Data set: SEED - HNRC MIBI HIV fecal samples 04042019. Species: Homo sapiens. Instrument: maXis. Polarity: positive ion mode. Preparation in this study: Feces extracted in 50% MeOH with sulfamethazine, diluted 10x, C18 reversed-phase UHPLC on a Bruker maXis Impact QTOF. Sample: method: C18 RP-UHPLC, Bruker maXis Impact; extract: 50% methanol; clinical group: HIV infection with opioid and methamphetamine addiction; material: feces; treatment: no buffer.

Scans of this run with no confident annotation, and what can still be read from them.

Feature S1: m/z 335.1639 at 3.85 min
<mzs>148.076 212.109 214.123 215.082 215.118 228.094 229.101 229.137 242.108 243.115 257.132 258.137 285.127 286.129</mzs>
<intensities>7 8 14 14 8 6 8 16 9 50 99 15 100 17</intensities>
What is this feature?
Formula candidates: C14H27N2O5S+ (91% of fragment height).

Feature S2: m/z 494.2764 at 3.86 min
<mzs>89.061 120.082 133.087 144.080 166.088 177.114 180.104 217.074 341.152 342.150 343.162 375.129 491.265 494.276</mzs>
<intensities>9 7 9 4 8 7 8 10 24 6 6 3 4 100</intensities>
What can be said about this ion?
By mass alone: 89.061 C4H9O2+.

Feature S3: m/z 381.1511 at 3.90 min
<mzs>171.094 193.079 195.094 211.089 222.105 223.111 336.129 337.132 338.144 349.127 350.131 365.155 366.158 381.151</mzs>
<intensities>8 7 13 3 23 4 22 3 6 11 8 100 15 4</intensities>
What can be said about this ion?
Formula candidates: C18H26ClN4OS+ (90% of fragment height). Mass differences fit CH3NO to 336.129.
